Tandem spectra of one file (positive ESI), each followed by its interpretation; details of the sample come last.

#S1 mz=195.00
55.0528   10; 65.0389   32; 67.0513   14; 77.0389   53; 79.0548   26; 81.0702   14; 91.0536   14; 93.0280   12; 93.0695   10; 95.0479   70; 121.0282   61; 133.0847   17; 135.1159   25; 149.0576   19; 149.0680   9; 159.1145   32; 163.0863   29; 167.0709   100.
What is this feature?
Formula: undetermined. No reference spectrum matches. Retention time: 990 s.

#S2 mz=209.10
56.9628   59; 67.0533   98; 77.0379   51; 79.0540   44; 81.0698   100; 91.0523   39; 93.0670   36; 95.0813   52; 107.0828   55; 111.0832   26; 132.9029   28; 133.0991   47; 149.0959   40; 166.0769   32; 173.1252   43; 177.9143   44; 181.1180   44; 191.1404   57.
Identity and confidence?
Reads as inorganic or metal-containing ion. This scan alone may not settle the call. (p = 0.78). Retention time: 990 s.

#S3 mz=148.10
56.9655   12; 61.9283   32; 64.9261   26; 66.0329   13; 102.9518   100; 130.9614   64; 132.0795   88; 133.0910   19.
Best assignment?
Reads as inorganic or metal-containing ion. (p = 0.80). Retention time: 994 s.

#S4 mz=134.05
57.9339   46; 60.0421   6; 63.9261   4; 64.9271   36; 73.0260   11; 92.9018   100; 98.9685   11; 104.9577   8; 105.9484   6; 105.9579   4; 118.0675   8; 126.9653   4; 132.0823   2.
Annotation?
Reads as inorganic or metal-containing ion. (p = 0.80). Retention time: 996 s.

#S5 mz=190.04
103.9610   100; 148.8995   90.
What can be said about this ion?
Reads as inorganic or metal-containing ion. This scan alone may not settle the call. (p = 0.78). Retention time: 998 s.

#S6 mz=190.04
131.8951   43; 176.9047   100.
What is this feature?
Reads as inorganic or metal-containing ion. This scan alone may not settle the call. (p = 0.78). Retention time: 1001 s.

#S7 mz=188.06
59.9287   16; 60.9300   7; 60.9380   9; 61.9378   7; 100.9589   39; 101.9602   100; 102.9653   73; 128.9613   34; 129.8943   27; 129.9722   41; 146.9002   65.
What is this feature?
Reads as inorganic or metal-containing ion. (p = 0.80). Retention time: 1003 s.

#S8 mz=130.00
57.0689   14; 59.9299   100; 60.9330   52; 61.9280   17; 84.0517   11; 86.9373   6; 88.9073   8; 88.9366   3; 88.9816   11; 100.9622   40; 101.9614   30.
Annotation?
Reads as inorganic or metal-containing ion. This scan alone may not settle the call. (p = 0.78). Retention time: 1004 s.

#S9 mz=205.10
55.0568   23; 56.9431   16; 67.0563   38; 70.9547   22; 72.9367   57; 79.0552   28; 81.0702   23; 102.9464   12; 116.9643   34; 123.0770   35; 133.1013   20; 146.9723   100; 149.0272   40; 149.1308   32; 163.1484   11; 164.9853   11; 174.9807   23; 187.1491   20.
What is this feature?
Formula: undetermined. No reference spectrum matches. Retention time: 1007 s.

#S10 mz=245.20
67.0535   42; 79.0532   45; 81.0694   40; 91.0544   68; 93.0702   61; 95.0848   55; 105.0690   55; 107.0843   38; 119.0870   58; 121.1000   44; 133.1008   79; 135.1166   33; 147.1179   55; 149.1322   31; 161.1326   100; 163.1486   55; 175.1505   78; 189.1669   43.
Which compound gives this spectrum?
Reads as inorganic or metal-containing ion. This scan alone may not settle the call. (p = 0.78). Retention time: 1007 s.

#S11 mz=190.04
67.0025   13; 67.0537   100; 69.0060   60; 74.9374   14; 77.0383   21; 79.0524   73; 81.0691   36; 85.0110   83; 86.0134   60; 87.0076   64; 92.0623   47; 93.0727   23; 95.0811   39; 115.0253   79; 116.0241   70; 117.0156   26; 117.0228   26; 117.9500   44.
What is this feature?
Reads as inorganic or metal-containing ion. This scan alone may not settle the call. (p = 0.78). Retention time: 1008 s.

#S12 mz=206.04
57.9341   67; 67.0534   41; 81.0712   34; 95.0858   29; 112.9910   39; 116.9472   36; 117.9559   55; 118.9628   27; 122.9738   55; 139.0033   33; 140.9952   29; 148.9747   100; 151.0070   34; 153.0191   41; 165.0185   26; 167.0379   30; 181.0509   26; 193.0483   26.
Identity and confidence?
Formula: undetermined. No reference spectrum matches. Retention time: 1008 s.

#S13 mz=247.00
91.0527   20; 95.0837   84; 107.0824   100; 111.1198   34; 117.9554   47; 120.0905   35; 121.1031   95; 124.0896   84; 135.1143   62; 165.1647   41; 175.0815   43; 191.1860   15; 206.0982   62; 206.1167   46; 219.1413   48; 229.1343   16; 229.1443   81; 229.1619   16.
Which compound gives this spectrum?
Reads as inorganic or metal-containing ion. This scan alone may not settle the call. (p = 0.78). Retention time: 1010 s.

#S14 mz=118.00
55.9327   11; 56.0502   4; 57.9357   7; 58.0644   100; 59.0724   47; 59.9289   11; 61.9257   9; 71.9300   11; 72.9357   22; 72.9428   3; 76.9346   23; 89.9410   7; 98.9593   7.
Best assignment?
Reads as inorganic or metal-containing ion. This scan alone may not settle the call. (p = 0.78). Retention time: 1011 s.

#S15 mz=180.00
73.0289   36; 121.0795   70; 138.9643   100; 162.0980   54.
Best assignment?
Reads as inorganic or metal-containing ion. This scan alone may not settle the call. (p = 0.78). Retention time: 1012 s.

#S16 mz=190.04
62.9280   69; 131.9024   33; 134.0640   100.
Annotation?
Reads as inorganic or metal-containing ion. This scan alone may not settle the call. (p = 0.78). Retention time: 1015 s.

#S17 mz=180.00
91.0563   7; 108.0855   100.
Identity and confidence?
Reads as inorganic or metal-containing ion. This scan alone may not settle the call. (p = 0.78). Retention time: 1016 s.

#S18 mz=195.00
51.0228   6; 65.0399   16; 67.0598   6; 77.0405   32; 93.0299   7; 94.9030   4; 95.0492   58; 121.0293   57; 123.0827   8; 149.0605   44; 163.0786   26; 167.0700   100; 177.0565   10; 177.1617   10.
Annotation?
Formula: undetermined. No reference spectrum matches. Retention time: 1019 s.

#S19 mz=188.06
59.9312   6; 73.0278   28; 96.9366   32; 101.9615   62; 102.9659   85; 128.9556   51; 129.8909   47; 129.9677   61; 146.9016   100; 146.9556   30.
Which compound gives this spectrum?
Reads as inorganic or metal-containing ion. (p = 0.80). Retention time: 1024 s.

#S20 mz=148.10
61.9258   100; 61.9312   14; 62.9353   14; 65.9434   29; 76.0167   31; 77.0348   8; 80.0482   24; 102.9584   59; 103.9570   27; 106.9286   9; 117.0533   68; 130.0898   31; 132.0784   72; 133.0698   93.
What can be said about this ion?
Reads as inorganic or metal-containing ion. This scan alone may not settle the call. (p = 0.78). Retention time: 1030 s.

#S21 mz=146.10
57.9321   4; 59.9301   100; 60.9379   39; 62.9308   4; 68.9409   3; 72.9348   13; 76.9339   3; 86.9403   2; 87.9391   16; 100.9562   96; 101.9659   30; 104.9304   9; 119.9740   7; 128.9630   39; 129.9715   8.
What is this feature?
Reads as inorganic or metal-containing ion. (p = 0.80). Retention time: 1030 s.

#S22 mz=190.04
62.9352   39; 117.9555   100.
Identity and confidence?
Reads as inorganic or metal-containing ion. This scan alone may not settle the call. (p = 0.78). Retention time: 1034 s.

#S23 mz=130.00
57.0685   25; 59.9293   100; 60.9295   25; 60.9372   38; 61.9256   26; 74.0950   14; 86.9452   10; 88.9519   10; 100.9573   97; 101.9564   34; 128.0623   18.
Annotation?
Reads as inorganic or metal-containing ion. (p = 0.80). Retention time: 1038 s.

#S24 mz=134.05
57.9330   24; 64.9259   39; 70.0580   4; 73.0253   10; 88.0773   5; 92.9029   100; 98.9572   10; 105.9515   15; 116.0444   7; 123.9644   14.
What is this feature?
Reads as inorganic or metal-containing ion. (p = 0.80). Retention time: 1039 s.

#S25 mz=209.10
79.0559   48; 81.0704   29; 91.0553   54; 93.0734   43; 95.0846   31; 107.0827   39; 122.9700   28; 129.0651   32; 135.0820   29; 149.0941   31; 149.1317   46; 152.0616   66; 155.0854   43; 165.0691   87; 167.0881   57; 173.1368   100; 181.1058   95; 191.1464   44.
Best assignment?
Reads as inorganic or metal-containing ion. This scan alone may not settle the call. (p = 0.78). Retention time: 1040 s.

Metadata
Sample origin: Mus musculus
Acquired on: ABI Sciex 5600 TripleTOF
Sample: material: serum; genotype: wild type; treatment: PCB126; chromatography: Reversed phase; ACQUITY UPLC BEH C18 (100 x 2.1mm,1.7um)
Dataset: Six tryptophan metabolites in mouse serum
